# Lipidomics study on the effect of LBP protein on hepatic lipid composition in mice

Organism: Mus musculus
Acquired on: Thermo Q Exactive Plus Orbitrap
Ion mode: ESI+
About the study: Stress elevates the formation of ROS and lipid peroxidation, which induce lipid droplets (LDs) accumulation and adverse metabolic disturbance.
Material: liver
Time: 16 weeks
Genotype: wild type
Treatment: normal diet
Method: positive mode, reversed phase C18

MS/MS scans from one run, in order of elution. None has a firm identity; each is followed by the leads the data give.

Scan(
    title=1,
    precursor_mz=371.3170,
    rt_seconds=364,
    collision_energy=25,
    ions=[(90.978, 25), (91.058, 10), (95.087, 8, "C7H11+"), (101.060, 29, "C5H9O2+"), (110.923, 10), (111.045, 44, "C6H7O2+"), (129.055, 100, "C6H9O3+"), (133.087, 10), (147.066, 82, "C6H11O4+"), (229.995, 15), (234.928, 18), (285.010, 18), (355.069, 16)]
)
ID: [M+H]+ of C22H42O4, probably Di(2-ethylhexyl) adipate, CCCCC(CC)COC(=O)CCCCC(=O)OCC(CC)CCCC. Likely class: Fatty Acyls.
Chance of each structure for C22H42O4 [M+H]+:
  73% Di(2-ethylhexyl) adipate, CCCCC(CC)COC(=O)CCCCC(=O)OCC(CC)CCCC
  7% Dioctyl adipate, CCCCCCCCOC(=O)CCCCC(=O)OCCCCCCCC
  20% something else

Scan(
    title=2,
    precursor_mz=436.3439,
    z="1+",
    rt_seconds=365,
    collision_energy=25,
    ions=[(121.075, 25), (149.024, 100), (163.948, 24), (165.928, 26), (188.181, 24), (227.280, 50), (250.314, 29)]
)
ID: Tentative composition C26H46NO4+. Some main peaks are unassigned, so the spectrum may be mixed.

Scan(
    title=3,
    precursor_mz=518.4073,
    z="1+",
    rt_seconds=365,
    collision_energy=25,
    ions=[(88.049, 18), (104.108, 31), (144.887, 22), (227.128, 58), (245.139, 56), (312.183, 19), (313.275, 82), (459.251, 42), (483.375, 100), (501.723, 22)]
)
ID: Tentative composition C28H56NO7+. This spectrum alone may not be enough to confirm it.

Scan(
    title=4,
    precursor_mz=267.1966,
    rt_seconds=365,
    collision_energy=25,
    ions=[(79.055, 12, "C6H7+"), (81.032, 11), (81.071, 22, "C6H9+"), (83.086, 11, "C6H11+"), (93.071, 11, "C7H9+"), (95.086, 26, "C7H11+"), (97.065, 9, "C6H9O+"), (97.102, 10, "C7H13+"), (99.082, 12, "C6H11O+"), (107.087, 13, "C8H11+"), (109.102, 18, "C8H13+"), (119.086, 14, "C9H11+"), (121.102, 9, "C9H13+"), (123.081, 13, "C8H11O+"), (123.118, 10, "C9H15+"), (133.102, 14, "C10H13+"), (135.117, 13, "C10H15+"), (137.097, 15, "C9H13O+"), (147.117, 13, "C11H15+"), (151.113, 12, "C10H15O+"), (165.128, 9, "C11H17O+"), (203.180, 16), (220.907, 9), (221.191, 27, "C15H25O+ (CH2O2 lost)"), (225.186, 10, "C14H25O2+ (C2H2O lost)"), (239.202, 19, "C15H27O2+ (CO lost)"), (249.186, 93), (267.196, 100, "precursor")]
)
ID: Ion formula C16H27O3+; adduct and structure open.

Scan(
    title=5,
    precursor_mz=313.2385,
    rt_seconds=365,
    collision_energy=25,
    ions=[(81.071, 38, "C6H9+"), (83.086, 32, "C6H11+"), (85.102, 18, "C6H13+"), (90.977, 32), (95.086, 59, "C7H11+"), (97.102, 40, "C7H13+"), (109.102, 45, "C8H13+"), (111.118, 24, "C8H15+"), (121.102, 17, "C9H13+"), (123.118, 25, "C9H15+"), (125.133, 14, "C9H17+"), (133.102, 14, "C10H13+"), (135.117, 24, "C10H15+"), (137.133, 16, "C10H17+"), (141.129, 19, "C9H17O+"), (147.118, 19, "C11H15+"), (164.921, 15), (181.010, 20), (217.196, 24, "C16H25+ (C2H8O4 lost)"), (225.222, 16, "C15H29O+ (C3H4O3 lost)"), (235.206, 27), (245.227, 17), (253.216, 15), (263.240, 14), (271.227, 100), (277.217, 42), (295.229, 53, "C18H31O3+ (H2O lost)"), (313.237, 12, "precursor")]
)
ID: Ion formula C18H33O4+; adduct and structure open. The spectrum may be mixed.

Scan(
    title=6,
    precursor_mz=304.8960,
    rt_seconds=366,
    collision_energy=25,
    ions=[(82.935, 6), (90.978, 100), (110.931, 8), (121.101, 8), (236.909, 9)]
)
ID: Likely inorganic or metal-containing ion. A better scan would help confirm this.

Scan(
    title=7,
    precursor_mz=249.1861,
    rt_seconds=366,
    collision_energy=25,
    ions=[(81.071, 16, "C6H9+"), (93.071, 13, "C7H9+"), (95.086, 25, "C7H11+"), (109.102, 12, "C8H13+"), (110.931, 9), (119.086, 18, "C9H11+"), (121.102, 16, "C9H13+"), (123.081, 14, "C8H11O+"), (133.102, 18, "C10H13+"), (135.117, 15, "C10H15+"), (137.097, 10, "C9H13O+"), (161.096, 25, "C11H13O+ (C5H12O lost)"), (180.895, 27), (189.024, 17), (203.180, 24), (221.191, 27), (228.909, 18), (231.176, 14, "C16H23O+ (H2O lost)"), (231.210, 12), (249.187, 100, "precursor")]
)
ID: Ion formula C16H25O2+; adduct and structure open.

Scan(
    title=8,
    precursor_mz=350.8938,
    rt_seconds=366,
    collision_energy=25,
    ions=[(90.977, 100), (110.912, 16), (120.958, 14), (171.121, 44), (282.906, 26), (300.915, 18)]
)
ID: Likely inorganic or metal-containing ion.
